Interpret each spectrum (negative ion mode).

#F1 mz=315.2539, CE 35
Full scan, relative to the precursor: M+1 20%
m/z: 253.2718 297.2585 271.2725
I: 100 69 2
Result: Best ion formula, uncertain: C18H35O4-. Much of the strong signal is not assigned to this ion. Observed at 101.2 min.

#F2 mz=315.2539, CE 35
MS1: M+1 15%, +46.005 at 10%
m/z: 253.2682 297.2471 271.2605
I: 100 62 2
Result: Best ion formula, uncertain: C18H35O4-. Much of the strong signal is not assigned to this ion. Observed at 101.3 min.

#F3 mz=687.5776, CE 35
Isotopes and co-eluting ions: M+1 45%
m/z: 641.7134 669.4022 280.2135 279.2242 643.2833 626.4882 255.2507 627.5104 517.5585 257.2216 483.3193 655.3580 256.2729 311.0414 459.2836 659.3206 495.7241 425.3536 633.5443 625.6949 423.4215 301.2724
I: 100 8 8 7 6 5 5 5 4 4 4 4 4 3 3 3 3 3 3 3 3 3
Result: Reads as inorganic or metal-containing ion. A better scan would help confirm this. Observed at 101.6 min.

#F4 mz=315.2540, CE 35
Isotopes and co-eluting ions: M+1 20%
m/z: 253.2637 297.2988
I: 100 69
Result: Best ion formula, uncertain: C18H35O4-. Much of the strong signal is not assigned to this ion. Observed at 101.8 min.

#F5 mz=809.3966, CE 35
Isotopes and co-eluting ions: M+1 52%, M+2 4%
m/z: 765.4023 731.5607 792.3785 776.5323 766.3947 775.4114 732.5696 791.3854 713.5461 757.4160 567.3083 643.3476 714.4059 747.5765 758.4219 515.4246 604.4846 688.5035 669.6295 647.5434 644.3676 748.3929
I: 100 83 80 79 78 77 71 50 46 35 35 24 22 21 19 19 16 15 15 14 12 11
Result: Mass differences fit H2O to 791.3854, H2S to 775.4114. Observed at 101.8 min.

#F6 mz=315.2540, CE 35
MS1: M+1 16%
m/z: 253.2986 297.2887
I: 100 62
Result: Best ion formula, uncertain: C18H35O4-. Much of the strong signal is not assigned to this ion. Observed at 101.8 min.

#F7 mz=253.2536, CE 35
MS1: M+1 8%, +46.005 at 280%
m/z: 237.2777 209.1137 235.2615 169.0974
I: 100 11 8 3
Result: Best ion formula, uncertain: C17H33O-. Another ion of the same compound would help confirm this. Much of the strong signal is not assigned to this ion. Observed at 101.9 min.

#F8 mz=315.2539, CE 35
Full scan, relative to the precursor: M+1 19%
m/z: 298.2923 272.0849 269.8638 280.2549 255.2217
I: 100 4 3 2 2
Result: Best ion formula, uncertain: C18H35O4-. Much of the strong signal is not assigned to this ion. Observed at 101.9 min.

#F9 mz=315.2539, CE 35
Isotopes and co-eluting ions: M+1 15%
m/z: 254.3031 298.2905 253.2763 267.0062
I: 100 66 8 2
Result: Best ion formula, uncertain: C18H35O4-. Much of the strong signal is not assigned to this ion. Observed at 102.0 min.

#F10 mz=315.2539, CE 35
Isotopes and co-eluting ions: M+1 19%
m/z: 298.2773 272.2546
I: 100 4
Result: Best ion formula, uncertain: C18H35O4-. Much of the strong signal is not assigned to this ion. Observed at 102.0 min.

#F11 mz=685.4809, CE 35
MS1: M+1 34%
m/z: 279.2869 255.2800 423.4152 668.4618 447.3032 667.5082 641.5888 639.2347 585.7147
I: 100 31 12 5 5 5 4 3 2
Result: Best ion formula, uncertain: C38H70O8P-. A better scan would help confirm this. Much of the strong signal is not assigned to this ion. Observed at 102.3 min.

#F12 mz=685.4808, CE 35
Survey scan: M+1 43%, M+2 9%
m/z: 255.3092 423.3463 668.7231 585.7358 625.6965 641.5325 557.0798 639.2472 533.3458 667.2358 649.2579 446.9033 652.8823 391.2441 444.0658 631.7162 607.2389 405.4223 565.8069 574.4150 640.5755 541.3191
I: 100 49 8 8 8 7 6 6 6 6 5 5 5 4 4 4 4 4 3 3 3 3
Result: Best ion formula, uncertain: C38H70O8P-. A better scan would help confirm this. Much of the strong signal is not assigned to this ion. Observed at 102.3 min.

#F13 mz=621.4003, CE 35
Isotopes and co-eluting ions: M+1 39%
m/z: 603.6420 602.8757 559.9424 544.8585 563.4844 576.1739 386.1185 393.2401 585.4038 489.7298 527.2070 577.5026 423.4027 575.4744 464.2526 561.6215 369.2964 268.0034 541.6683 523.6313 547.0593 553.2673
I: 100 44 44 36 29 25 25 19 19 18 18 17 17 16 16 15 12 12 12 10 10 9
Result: Best ion formula, uncertain: C35H57O9-. Much of the strong signal is not assigned to this ion. Observed at 103.3 min.

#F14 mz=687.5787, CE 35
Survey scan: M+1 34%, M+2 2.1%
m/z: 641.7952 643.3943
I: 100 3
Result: Reads as inorganic or metal-containing ion. A better scan would help confirm this. Observed at 103.4 min.

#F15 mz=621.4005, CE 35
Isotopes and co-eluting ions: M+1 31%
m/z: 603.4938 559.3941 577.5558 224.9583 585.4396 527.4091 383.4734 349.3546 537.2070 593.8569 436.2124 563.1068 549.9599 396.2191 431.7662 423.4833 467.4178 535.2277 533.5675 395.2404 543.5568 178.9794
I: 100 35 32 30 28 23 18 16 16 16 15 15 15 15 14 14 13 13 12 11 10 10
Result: Best ion formula, uncertain: C35H57O9-. Much of the strong signal is not assigned to this ion. Observed at 103.4 min.

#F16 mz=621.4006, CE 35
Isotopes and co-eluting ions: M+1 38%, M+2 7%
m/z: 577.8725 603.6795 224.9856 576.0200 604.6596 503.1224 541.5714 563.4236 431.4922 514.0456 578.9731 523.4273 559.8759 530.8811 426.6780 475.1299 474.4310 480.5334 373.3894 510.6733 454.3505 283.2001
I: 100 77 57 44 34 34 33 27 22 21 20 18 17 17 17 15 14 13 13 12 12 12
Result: Best ion formula, uncertain: C35H57O9-. Much of the strong signal is not assigned to this ion. Observed at 103.5 min.

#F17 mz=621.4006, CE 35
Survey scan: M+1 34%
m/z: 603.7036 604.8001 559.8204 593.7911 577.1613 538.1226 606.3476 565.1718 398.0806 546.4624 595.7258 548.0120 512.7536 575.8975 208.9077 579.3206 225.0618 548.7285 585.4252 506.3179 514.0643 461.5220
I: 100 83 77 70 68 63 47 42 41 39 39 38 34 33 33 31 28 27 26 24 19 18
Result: Best ion formula, uncertain: C35H57O9-. Much of the strong signal is not assigned to this ion. Observed at 103.6 min.

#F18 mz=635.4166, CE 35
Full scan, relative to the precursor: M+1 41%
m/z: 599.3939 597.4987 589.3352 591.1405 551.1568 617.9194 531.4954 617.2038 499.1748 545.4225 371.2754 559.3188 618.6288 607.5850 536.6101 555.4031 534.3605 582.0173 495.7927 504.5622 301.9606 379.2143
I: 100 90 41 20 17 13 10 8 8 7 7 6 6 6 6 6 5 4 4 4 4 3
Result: Best ion formula, uncertain: C36H59O9-. Much of the strong signal is not assigned to this ion. Observed at 103.6 min.

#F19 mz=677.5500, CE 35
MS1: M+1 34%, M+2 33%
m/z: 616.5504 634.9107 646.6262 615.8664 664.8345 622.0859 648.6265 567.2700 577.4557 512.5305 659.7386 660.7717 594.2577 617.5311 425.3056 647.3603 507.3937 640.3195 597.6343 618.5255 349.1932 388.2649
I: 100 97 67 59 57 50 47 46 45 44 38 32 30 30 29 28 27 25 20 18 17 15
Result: Reads as inorganic or metal-containing ion. Observed at 103.9 min.

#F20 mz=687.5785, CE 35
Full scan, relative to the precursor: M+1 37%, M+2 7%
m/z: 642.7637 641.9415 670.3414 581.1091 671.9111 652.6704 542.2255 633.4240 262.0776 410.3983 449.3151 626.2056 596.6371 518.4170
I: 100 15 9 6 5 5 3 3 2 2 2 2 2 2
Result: Reads as inorganic or metal-containing ion. A better scan would help confirm this. Observed at 104.0 min.

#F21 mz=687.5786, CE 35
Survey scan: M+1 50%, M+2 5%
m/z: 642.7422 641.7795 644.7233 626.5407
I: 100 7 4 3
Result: Reads as inorganic or metal-containing ion. Observed at 104.0 min.

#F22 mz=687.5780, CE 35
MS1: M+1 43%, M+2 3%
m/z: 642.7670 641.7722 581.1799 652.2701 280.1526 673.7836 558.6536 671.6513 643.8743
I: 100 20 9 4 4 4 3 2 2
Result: Reads as inorganic or metal-containing ion. Observed at 104.1 min.

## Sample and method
Listed for the study as a whole: Petroselinum crispum, blank sample
Instrument: LTQ-FT (Thermo Fisher Scientific)
Sample: cultivar: Paramount; tissue: root; organism: Petroselinum crispum; treatment: cultivation shelf grown, 15N labeled
Project: LC-MS analysis of parsley
Accession: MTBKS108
